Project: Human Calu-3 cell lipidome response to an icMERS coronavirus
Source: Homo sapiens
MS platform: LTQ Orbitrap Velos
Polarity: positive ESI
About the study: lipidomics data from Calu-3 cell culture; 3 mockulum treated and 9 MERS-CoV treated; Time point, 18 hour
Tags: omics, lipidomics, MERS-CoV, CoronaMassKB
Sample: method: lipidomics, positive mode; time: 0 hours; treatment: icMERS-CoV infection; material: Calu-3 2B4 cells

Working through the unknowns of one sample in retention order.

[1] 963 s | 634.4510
121.065 (21, C8H9O+), 131.070 (7, C6H11O3+), 133.086 (100, C6H13O3+), 135.080 (2), 147.081 (14, C10H11O+), 149.096 (7, C10H13O+), 163.112 (5, C11H15O+), 165.091 (27, C10H13O2+), 167.107 (3), 175.097 (4), 177.112 (25, C8H17O4+), 191.107 (6, C12H15O2+), 193.122 (4), 209.117 (12, C12H17O3+), 211.133 (4), 221.139 (4), 235.133 (2), 247.206 (54, C17H27O+), 273.221 (8, C19H29O+), 289.252 (4), 291.232 (88, C19H31O2+), 317.246 (3), 335.258 (7, C21H35O3+), 491.286 (3)
Assignment: Tentatively Nonoxynol-9, CCCCCCCCCc1ccc(OCCOCCOCCOCCOCCOCCOCCOCCOCCO)cc1 (C33H60O10, [M+NH4]+). Class: Phenol ethers. Confidence 0.52.
Chance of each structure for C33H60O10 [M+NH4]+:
0.52 Nonoxynol-9, CCCCCCCCCc1ccc(OCCOCCOCCOCCOCCOCCOCCOCCOCCO)cc1
0.07 CCC(C)CCC(CC)c1ccc(OCCOCCOCCOCCOCCOCCOCCOCCOCCO)cc1
0.06 CCC(C)CC(C)(CC)c1ccc(OCCOCCOCCOCCOCCOCCOCCOCCOCCO)cc1
0.05 CCCCCCC(C)(C)c1ccc(OCCOCCOCCOCCOCCOCCOCCOCCOCCO)cc1
0.30 none of these

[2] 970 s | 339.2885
93.069 (1), 95.085 (7, C7H11+), 97.101 (5, C7H13+), 99.091 (3), 107.085 (1, C8H11+), 109.101 (8, C8H13+), 111.080 (2, C7H11O+), 111.117 (2, C8H15+), 121.101 (5, C9H13+), 123.117 (5, C9H15+), 125.096 (1), 135.117 (5, C10H15+), 137.132 (2, C10H17+), 139.112 (2, C9H15O+), 140.144 (3), 149.060 (3), 149.096 (4, C10H13O+), 149.133 (5, C11H17+), 151.148 (6, C11H19+), 163.148 (4, C12H19+), 165.164 (1), 167.142 (1), 177.164 (2, C13H21+), 179.143 (1), 191.180 (3, C14H23+), 217.122 (6), 227.084 (1), 247.242 (2, C18H31+), 265.253 (4, C18H33O+), 275.274 (1), 283.146 (34), 285.259 (1), 303.268 (4, C21H35O+), 321.186 (1), 321.279 (24, C21H37O2+), 339.289 (100, precursor)
Assignment: Composition C21H39O3+; not identified further. Confidence 0.99.

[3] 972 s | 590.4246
121.065 (26, C8H9O+), 131.070 (5, C6H11O3+), 133.086 (100), 135.080 (2), 147.081 (13, C10H11O+), 149.096 (6, C10H13O+), 163.112 (5, C11H15O+), 165.091 (36, C10H13O2+), 167.107 (2), 175.097 (2), 177.112 (27), 191.107 (6, C12H15O2+), 193.122 (4, C12H17O2+), 209.117 (14, C12H17O3+), 211.133 (2), 221.139 (5), 235.134 (3), 247.206 (52, C17H27O+), 273.221 (7, C19H29O+), 289.254 (3), 291.232 (88, C19H31O2+), 335.258 (6), 359.207 (3), 447.259 (6, C22H39O9+), 503.213 (4), 531.249 (2), 573.399 (3)
Assignment: [M+NH4]+ of C31H56O9; a weak lead is CCCCCCCCCc1ccc(OCCOCCOCCOCCOCCOCCOCCOCCO)cc1 or something close to it. Confidence 0.52.
Chance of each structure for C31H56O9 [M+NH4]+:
0.32 CCCCCCCCCc1ccc(OCCOCCOCCOCCOCCOCCOCCOCCO)cc1
0.06 CCCCCCC(C)(C)c1ccc(OCCOCCOCCOCCOCCOCCOCCOCCO)cc1
0.04 CCC(C)CCC(CC)c1ccc(OCCOCCOCCOCCOCCOCCOCCOCCO)cc1
0.04 CCCCC(CCCC)c1ccc(OCCOCCOCCOCCOCCOCCOCCOCCO)cc1
0.03 CCCCCC(C)(CC)c1ccc(OCCOCCOCCOCCOCCOCCOCCOCCO)cc1
0.51 none of these

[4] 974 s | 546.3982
104.107 (6), 105.110 (3), 120.966 (3), 121.065 (34, C8H9O+), 131.070 (4), 133.086 (100), 147.081 (14, C10H11O+), 149.097 (4), 163.112 (4), 165.091 (49, C10H13O2+), 167.107 (3), 167.980 (17), 177.112 (26), 184.073 (17, C9H12O4+•), 185.077 (5), 185.991 (8), 186.078 (4), 191.107 (5, C12H15O2+), 193.124 (3), 207.998 (20), 209.118 (21, C12H17O3+), 211.133 (3), 221.140 (3), 247.206 (52, C17H27O+), 273.221 (5, C19H29O+), 291.232 (85, C19H31O2+), 315.180 (4, C16H27O6+), 335.259 (6), 339.290 (11, C21H39O3+), 359.205 (4), 403.233 (15, C20H35O8+), 459.248 (6), 485.204 (18), 503.215 (10), 528.333 (3), 529.374 (5, C29H53O8+)
Assignment: [M+NH4]+ of C29H52O8; a weak lead is CCCCCCCCCc1ccc(OCCOCCOCCOCCOCCOCCOCCO)cc1 or something close to it. Confidence 0.51.
Chance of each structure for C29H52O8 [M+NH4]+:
0.21 CCCCCCCCCc1ccc(OCCOCCOCCOCCOCCOCCOCCO)cc1
0.17 CCCCCCC(C)(C)c1ccc(OCCOCCOCCOCCOCCOCCOCCO)cc1
0.62 none of these

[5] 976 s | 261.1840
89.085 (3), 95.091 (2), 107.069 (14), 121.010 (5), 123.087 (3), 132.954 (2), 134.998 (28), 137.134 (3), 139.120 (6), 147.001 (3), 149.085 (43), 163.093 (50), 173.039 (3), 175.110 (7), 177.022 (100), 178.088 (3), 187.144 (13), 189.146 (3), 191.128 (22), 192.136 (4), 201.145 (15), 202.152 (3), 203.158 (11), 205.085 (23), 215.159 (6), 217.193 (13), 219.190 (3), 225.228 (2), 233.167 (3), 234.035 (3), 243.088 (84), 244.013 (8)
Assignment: Ion formula probably C17H25O2+. This scan alone may not settle the call. Some main peaks are unassigned, so the spectrum may be mixed.

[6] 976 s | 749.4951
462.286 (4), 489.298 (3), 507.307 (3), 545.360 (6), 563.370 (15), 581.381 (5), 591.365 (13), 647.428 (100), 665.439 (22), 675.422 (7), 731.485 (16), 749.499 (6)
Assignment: Tentative formulas, best first: C44H70NaO8+ (95% of fragment height); C41H69N2O10+ (100% of fragment height). Losses from the precursor: H2O to 731.485.

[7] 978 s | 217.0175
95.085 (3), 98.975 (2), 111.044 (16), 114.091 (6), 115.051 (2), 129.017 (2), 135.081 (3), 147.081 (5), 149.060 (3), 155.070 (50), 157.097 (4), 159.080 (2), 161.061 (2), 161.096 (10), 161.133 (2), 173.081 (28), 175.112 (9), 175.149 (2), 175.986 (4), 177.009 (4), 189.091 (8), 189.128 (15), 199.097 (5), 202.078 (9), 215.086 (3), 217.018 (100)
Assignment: Low-mass fragments fit 111.044 C6H7O2+.

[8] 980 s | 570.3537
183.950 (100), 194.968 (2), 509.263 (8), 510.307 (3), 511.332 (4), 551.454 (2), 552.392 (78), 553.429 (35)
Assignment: Composition C30H53NO7P+; not identified further. This scan alone may not settle the call. Some main peaks are unassigned, so the spectrum may be mixed.

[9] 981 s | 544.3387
104.107 (43, C5H14NO+), 184.073 (100, C5H15NO4P+), 258.110 (2), 526.329 (12, C28H49NO6P+), 544.340 (41, precursor)
Assignment: Likely the lipid LPC 20:4 (C28H50NO7P, [M+H]+). Confidence 0.73.

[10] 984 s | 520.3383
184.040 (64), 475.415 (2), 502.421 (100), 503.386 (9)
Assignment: Composition C26H51NO7P+; not identified further. This scan alone may not settle the call. Some main peaks are unassigned, so the spectrum may be mixed.

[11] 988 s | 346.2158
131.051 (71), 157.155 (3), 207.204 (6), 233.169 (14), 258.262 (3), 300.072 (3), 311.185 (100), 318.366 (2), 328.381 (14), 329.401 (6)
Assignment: Ion formula probably C24H28NO+. This scan alone may not settle the call. Some main peaks are unassigned, so the spectrum may be mixed.

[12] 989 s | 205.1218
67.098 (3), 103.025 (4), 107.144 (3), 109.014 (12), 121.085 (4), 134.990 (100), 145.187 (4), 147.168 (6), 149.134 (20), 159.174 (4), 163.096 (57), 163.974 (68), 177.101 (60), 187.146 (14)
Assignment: Composition C13H17O2+; not identified further. This scan alone may not settle the call. Some main peaks are unassigned, so the spectrum may be mixed.

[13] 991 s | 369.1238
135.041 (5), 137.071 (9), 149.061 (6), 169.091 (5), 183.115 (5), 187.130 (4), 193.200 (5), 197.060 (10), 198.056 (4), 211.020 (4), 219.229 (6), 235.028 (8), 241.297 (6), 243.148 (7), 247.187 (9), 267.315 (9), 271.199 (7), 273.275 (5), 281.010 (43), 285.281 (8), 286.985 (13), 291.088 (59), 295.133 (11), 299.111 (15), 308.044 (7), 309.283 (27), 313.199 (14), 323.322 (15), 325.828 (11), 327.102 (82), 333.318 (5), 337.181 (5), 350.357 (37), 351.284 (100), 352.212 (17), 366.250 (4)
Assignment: Ion formula probably C21H22O4P+. This scan alone may not settle the call.

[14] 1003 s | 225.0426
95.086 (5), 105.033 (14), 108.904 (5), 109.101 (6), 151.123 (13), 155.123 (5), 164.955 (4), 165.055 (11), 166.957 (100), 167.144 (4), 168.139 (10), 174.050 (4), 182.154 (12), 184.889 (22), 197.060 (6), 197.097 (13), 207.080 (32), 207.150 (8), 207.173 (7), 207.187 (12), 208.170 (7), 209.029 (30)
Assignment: No annotation.

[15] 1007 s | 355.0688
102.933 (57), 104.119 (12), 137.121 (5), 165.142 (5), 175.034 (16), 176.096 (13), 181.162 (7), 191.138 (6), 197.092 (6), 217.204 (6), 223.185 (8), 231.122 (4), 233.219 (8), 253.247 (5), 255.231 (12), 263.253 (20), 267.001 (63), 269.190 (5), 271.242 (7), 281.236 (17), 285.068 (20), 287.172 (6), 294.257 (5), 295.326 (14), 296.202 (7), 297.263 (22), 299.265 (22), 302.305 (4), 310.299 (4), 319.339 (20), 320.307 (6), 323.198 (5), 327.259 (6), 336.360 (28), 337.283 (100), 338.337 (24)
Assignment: Reads as siloxane background ion. This scan alone may not settle the call. Confidence 0.93.

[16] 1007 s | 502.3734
119.086 (3), 121.065 (24, C8H9O+), 121.101 (2), 131.085 (2), 133.086 (87), 147.081 (9, C10H11O+), 149.096 (4), 163.111 (3), 165.091 (55, C10H13O2+), 177.112 (32), 191.107 (4), 203.179 (7, C15H23+), 209.117 (28, C12H17O3+), 211.134 (2), 216.065 (3), 221.138 (2), 227.128 (2), 235.134 (2), 247.206 (25, C17H27O+), 253.144 (4), 269.228 (6, C20H29+), 271.154 (10, C14H23O5+), 273.222 (4, C19H29O+), 287.238 (2), 291.232 (74), 315.181 (8, C16H27O6+), 330.280 (7), 335.258 (9), 359.207 (100, C18H31O7+), 361.274 (71), 443.259 (3), 485.347 (36, C27H49O7+)
Assignment: [M+NH4]+ of C27H48O7; a weak lead is CCCCCCCCCc1ccc(OCCOCCOCCOCCOCCOCCO)cc1 or something close to it. Class: Benzene and substituted derivatives. Confidence 0.51.
Chance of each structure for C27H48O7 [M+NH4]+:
0.36 CCCCCCCCCc1ccc(OCCOCCOCCOCCOCCOCCO)cc1
0.29 CCCCCCC(C)(C)c1ccc(OCCOCCOCCOCCOCCOCCO)cc1
0.04 CCC(C)CCC(CC)c1ccc(OCCOCCOCCOCCOCCOCCO)cc1
0.31 none of these
